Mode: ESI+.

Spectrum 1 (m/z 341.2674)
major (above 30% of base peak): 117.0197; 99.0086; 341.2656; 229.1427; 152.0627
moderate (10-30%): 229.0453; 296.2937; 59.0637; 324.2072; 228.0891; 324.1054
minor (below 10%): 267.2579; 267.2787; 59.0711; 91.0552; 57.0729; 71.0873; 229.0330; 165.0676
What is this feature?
C20H37O4+; most likely C20H36O4 as [M+H]+. No structure assigned. This scan alone may not settle the call. RT = 215 s.
Assigned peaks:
229.1427: C12H21O4+ (loss of C8H16)
117.0197: C4H5O4+
99.0086: C4H3O3+
91.0552: C7H7+
Candidates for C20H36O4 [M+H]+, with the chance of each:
0.07 Bis(2-ethylhexyl), CCCCC(CC)COC(=O)C=CC(=O)OCC(CC)CCCC
0.03 4-hexadecoxy-4-oxobut-2-enoic acid, CCCCCCCCCCCCCCCCOC(=O)C=CC(=O)O
0.90 none of these

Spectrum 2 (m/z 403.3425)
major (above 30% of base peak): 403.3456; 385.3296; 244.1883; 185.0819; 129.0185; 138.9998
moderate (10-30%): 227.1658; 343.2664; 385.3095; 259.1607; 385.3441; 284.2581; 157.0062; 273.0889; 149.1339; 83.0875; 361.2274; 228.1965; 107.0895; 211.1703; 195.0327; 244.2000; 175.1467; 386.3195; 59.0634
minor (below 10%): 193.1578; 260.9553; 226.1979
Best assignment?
Ion formula probably C23H47O5+. This scan alone may not settle the call. RT = 216 s

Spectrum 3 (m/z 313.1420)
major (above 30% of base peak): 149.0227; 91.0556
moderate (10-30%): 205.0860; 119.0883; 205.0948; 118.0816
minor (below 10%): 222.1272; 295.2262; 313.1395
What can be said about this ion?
Likely Benzyl butyl phthalate, CCCCOC(=O)c1ccccc1C(=O)OCc1ccccc1 or a close isomer (C19H20O4, [M+H]+). Class: Benzene and substituted derivatives. RT = 220 s.
Assigned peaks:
205.0860: C12H13O3+ (loss of C7H8O)
149.0227: C8H5O3+ (loss of C11H16O)
91.0556: C7H7+
Candidates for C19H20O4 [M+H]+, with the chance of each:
0.50 Benzyl butyl phthalate, CCCCOC(=O)c1ccccc1C(=O)OCc1ccccc1
0.50 none of these

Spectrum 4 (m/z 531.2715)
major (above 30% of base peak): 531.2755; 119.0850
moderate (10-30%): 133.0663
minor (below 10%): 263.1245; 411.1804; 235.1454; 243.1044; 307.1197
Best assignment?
Ion formula probably C33H39O6+. This ion alone may not settle the call. RT = 222 s.
Assigned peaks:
531.2755: precursor
411.1804: C24H27O6+ (loss of C9H12)
307.1197: C16H19O6+
243.1044: C15H15O3+
133.0663: C9H9O+
119.0850: C9H11+

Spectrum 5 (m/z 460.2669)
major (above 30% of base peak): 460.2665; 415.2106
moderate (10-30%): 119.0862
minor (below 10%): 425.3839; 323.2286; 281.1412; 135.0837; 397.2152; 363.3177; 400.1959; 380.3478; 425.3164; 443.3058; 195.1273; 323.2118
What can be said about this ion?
Mass differences fit C2H7N to 415.2106. By mass alone: 119.0862 C9H11+. RT = 224 s

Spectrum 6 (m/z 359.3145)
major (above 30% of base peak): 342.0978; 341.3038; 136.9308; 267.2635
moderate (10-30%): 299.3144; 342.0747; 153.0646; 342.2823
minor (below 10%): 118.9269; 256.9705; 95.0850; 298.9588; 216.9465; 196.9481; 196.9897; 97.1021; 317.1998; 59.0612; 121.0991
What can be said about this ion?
Ion formula C21H43O4+; adduct and structure open. This scan alone may not settle the call. Some main peaks are unassigned, so the spectrum may be mixed. RT = 228 s

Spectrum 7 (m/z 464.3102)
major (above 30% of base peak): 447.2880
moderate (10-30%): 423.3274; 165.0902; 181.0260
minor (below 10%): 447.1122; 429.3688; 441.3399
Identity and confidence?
Mass differences fit NH3 to 447.2880. Ranked ion formulas (unconfirmed): C23H47NO6P+, score 0.23. RT = 229 s

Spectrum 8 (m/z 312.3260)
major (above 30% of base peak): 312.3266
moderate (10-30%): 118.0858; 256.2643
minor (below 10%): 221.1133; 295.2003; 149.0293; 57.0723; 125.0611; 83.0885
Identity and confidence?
Ion formula probably C20H42NO+. This scan alone may not settle the call. RT = 230 s

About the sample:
Species: Homo sapiens
Sample metadata: clinical group: no significant arthralgia, stayed on therapy; treatment: aromatase inhibitor therapy; material: serum; time: 3 months; method: positive mode
Study: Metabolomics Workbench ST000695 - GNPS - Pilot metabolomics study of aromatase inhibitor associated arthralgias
